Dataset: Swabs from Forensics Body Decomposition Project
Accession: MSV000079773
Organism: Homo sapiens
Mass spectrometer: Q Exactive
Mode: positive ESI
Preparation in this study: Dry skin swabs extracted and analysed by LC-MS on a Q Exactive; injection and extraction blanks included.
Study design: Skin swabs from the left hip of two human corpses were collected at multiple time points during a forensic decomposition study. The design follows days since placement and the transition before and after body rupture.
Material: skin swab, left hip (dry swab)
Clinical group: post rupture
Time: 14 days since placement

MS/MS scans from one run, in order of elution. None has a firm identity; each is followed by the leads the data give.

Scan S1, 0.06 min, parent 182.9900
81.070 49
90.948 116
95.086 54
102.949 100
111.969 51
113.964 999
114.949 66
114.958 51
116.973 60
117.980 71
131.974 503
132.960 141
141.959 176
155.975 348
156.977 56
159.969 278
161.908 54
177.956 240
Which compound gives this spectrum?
Likely inorganic or metal-containing ion.

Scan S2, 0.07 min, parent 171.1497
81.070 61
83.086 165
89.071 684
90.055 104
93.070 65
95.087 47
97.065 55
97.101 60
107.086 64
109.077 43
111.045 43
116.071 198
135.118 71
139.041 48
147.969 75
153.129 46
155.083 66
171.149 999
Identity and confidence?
C9H19N2O+; most likely C9H18N2O as [M+H]+. No structure assigned. A better scan would help confirm this.
Peak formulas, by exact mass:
  m/z 81.070 C6H9+
  m/z 83.086 C6H11+
  m/z 89.071 C3H9N2O+
  m/z 93.070 C7H9+
  m/z 95.087 C7H11+
  m/z 97.065 C6H9O+
  m/z 97.101 C7H13+
  m/z 107.086 C8H11+
  m/z 171.149 C9H19N2O+ (precursor)

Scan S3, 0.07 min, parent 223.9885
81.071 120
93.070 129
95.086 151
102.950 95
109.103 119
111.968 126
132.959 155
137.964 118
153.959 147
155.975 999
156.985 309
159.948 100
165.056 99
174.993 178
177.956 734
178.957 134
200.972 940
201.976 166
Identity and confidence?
Likely inorganic or metal-containing ion.

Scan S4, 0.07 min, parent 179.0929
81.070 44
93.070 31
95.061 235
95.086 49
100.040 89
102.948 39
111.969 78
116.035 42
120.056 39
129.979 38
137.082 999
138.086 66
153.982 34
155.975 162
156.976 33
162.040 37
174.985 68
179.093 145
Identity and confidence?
Ion formula probably C8H11N4O+.
Peak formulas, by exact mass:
  m/z 81.070 C6H9+
  m/z 95.061 C5H7N2+
  m/z 137.082 C6H9N4+
  m/z 179.093 C8H11N4O+ (precursor)

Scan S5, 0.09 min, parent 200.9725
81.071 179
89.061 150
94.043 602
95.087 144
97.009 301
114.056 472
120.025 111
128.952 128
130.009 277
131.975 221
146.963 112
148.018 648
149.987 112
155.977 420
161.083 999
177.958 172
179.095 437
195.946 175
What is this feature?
Likely inorganic or metal-containing ion. A better scan would help confirm this.

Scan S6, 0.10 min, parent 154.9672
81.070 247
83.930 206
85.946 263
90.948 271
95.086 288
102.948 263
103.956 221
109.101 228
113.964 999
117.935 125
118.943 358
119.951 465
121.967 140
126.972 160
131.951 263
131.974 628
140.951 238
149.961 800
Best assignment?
Likely inorganic or metal-containing ion.

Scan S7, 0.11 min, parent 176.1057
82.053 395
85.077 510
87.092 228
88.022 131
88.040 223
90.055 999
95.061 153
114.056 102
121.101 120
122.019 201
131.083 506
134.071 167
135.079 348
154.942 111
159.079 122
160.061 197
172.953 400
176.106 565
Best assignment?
Precursor loses NH3 to 159.079. Low-mass fragments fit 134.071 C7H8N3+. No formula scored well. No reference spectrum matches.

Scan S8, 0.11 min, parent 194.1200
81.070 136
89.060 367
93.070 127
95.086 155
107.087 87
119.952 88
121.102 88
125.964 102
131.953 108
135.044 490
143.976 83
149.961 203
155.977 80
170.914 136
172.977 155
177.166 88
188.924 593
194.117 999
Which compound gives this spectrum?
Ion formula probably C11H16NO2+.

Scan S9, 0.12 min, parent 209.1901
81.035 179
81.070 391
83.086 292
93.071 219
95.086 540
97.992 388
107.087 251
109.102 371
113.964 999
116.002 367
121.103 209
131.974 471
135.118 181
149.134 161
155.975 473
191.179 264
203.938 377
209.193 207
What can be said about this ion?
Ion formula probably C14H25O+. Some main peaks are unassigned, so the spectrum may be mixed.

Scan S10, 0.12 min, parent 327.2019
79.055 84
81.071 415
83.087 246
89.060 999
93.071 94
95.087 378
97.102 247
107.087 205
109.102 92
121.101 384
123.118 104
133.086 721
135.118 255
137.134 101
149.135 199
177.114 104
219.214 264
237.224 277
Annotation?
Low-mass fragments fit 123.118 C9H15+, 109.102 C8H13+, 89.060 C4H9O2+, 81.071 C6H9+. Commonly read as 89.060 (polyethylene glycol unit), though other structures fit. Formula candidates: C14H31O8+ (score 0.24, explains 42%). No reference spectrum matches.

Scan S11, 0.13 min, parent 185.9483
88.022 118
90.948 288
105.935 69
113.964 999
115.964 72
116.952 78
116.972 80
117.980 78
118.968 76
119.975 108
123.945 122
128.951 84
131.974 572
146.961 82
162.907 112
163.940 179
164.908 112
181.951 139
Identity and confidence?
Likely inorganic or metal-containing ion.

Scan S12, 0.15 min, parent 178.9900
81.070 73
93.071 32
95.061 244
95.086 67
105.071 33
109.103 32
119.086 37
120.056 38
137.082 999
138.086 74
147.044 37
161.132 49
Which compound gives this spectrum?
Likely inorganic or metal-containing ion. A better scan would help confirm this.

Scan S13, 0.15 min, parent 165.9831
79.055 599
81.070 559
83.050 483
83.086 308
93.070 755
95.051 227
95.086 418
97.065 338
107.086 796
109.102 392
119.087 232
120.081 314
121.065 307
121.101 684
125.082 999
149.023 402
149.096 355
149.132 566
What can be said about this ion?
No formula scored well. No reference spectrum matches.

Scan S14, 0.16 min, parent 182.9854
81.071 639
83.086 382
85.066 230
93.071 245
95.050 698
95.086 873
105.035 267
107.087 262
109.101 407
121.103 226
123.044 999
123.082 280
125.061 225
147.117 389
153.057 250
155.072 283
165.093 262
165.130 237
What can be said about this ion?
Likely inorganic or metal-containing ion. A better scan would help confirm this.

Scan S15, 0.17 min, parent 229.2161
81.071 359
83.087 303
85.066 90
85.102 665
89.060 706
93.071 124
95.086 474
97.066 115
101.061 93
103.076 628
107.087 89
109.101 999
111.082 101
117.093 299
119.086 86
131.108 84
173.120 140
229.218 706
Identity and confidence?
Formula candidates: C14H29O2+ (score 0.77, explains 52%). If right, neutral C14H28O2, [M+H]+. Assuming C14H29O2+: fragment formulas: 131.108 C7H15O2+, 109.101 C8H13+, 107.087 C8H11+, 103.076 C5H11O2+, 101.061 C5H9O2+, 97.066 C6H9O+, 95.086 C7H11+, 85.102 C6H13+, 85.066 C5H9O+. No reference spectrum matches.

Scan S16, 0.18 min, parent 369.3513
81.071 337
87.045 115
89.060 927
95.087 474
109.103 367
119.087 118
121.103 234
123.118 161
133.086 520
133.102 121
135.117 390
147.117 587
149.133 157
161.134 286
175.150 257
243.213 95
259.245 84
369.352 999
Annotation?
Low-mass fragments fit 149.133 C11H17+, 147.117 C11H15+, 135.117 C10H15+, 123.118 C9H15+, 119.087 C9H11+, 89.060 C4H9O2+, 87.045 C4H7O2+. Commonly read as 89.060 (polyethylene glycol unit), though other structures fit. No formula scored well. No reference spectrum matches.

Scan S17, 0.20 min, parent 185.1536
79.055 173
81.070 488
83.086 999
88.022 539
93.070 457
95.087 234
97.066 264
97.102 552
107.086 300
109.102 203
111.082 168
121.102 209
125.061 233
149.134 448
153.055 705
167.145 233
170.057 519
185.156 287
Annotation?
C11H21O2+; most likely C11H20O2 as [M+H]+. No structure assigned.
Peak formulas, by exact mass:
  m/z 79.055 C6H7+
  m/z 81.070 C6H9+
  m/z 83.086 C6H11+
  m/z 93.070 C7H9+
  m/z 97.066 C6H9O+
  m/z 97.102 C7H13+
  m/z 107.086 C8H11+
  m/z 111.082 C7H11O+
  m/z 185.156 C11H21O2+ (precursor)

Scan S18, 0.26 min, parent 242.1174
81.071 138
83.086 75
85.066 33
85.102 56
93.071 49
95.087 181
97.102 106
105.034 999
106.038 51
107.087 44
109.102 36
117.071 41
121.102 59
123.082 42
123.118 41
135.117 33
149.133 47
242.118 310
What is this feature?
Ion formula probably C15H16NO2+.
Peak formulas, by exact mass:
  m/z 83.086 C6H11+
  m/z 105.034 C7H5O+
  m/z 107.087 C8H11+
  m/z 117.071 C9H9+
  m/z 123.082 C8H11O+
  m/z 242.118 C15H16NO2+ (precursor)

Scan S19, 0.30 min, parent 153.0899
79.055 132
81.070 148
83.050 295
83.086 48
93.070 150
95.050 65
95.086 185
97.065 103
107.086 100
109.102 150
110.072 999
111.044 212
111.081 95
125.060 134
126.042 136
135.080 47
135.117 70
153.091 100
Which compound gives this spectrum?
Ion formula probably C9H13O2+.
Chance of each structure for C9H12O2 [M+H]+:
  3,5-Dimethoxytoluene, COc1cc(C)cc(OC)c1 18%
  Trimethylhydroquinone, Cc1cc(O)c(C)c(C)c1O 7%
  4-methyl-2-propylcyclopent-4-ene-1,3-dione, CCCC1C(=O)C=C(C)C1=O 7%
  1-(5-methoxycyclohexa-1,4-dien-1-yl)ethanone, COC1=CCC=C(C(C)=O)C1 5%
  not listed 63%
Peak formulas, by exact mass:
  m/z 79.055 C6H7+
  m/z 81.070 C6H9+
  m/z 83.050 C5H7O+
  m/z 83.086 C6H11+
  m/z 93.070 C7H9+
  m/z 95.050 C6H7O+
  m/z 95.086 C7H11+
  m/z 97.065 C6H9O+
  m/z 107.086 C8H11+
  m/z 109.102 C8H13+
  m/z 111.044 C6H7O2+
  m/z 111.081 C7H11O+
  m/z 125.060 C7H9O2+
  m/z 135.080 C9H11O+
  m/z 153.091 C9H13O2+ (precursor)

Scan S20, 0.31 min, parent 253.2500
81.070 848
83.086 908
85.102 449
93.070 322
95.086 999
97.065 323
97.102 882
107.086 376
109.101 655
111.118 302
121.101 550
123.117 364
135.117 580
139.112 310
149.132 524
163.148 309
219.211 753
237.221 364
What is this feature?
No formula scored well. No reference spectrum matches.

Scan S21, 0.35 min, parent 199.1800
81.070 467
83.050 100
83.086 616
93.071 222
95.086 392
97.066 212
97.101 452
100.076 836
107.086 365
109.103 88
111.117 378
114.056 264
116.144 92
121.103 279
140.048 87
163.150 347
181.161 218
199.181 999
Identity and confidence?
Ion formula probably C11H23N2O+. This spectrum alone may not be enough to confirm it.
Chance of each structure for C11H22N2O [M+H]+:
  Cycluron, CN(C)C(=O)NC1CCCCCCC1 16%
  not listed 84%
Peak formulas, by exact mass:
  m/z 81.070 C6H9+
  m/z 83.050 C5H7O+
  m/z 83.086 C6H11+
  m/z 95.086 C7H11+
  m/z 97.066 C6H9O+
  m/z 97.101 C7H13+
  m/z 100.076 C5H10NO+
  m/z 107.086 C8H11+
  m/z 111.117 C8H15+
  m/z 116.144 C7H18N+
  m/z 199.181 C11H23N2O+ (precursor)

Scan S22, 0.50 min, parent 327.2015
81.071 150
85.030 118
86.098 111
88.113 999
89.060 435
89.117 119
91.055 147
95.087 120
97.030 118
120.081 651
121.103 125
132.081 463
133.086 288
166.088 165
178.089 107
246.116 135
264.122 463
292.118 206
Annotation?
Low-mass fragments fit 132.081 C9H10N+, 120.081 C8H10N+, 91.055 C7H7+, 89.060 C4H9O2+, 88.113 C5H14N+. Commonly read as 120.081 (phenylalanine immonium), 89.060 (polyethylene glycol unit), though other structures fit. Formula candidates: C15H27N4O4+ (score 0.09, explains 54%). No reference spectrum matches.

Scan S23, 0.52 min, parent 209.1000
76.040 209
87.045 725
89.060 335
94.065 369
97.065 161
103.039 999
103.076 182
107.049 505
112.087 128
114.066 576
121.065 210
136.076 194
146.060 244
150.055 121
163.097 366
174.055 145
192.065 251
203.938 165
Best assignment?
Low-mass fragments fit 114.066 C4H8N3O+, 112.087 C5H10N3+, 107.049 C7H7O+, 97.065 C6H9O+, 76.040 C2H6NO2+. No formula scored well. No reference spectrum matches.

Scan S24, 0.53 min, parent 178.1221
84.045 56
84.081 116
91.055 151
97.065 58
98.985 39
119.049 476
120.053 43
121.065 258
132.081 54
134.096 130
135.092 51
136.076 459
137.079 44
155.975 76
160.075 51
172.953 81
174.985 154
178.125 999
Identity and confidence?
Precursor loses C3H6 to 136.076, C2H6O to 132.081, C3H9N to 119.049. Low-mass fragments fit 135.092 C8H11N2+, 134.096 C9H12N+, 132.081 C9H10N+, 97.065 C6H9O+, 91.055 C7H7+, 84.081 C5H10N+, 84.045 C4H6NO+. Commonly read as 91.055 (benzyl or tropylium), 84.081 (lysine or pipecolate immonium), though other structures fit. Formula candidates: C11H16NO+ (score 0.44, explains 65%). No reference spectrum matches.

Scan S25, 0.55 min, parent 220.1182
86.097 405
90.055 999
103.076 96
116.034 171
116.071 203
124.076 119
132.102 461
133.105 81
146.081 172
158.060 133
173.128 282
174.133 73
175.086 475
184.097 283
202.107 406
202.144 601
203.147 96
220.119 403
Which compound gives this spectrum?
[M+H]+ of C9H17NO5, probably pantothenic acid, CC(C)(CO)C(O)C(=O)NCCC(=O)O.
Chance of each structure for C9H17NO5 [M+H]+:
  pantothenic acid, CC(C)(CO)C(O)C(=O)NCCC(=O)O 87%
  not listed 13%
Peak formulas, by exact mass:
  m/z 86.097 C5H12N+
  m/z 90.055 C3H8NO2+
  m/z 103.076 C5H11O2+ (piece *C(O)C(C)(C)CO)
  m/z 116.034 C4H6NO3+ (piece *C(=O)NCCC(=O)O)
  m/z 116.071 C5H10NO2+
  m/z 124.076 C7H10NO+
  m/z 132.102 C6H14NO2+
  m/z 146.081 C6H12NO3+ (piece *NC(=O)C(O)C(C)(C)CO)
  m/z 184.097 C9H14NO3+
  m/z 202.107 C9H16NO4+
  m/z 220.119 C9H18NO5+ (precursor)
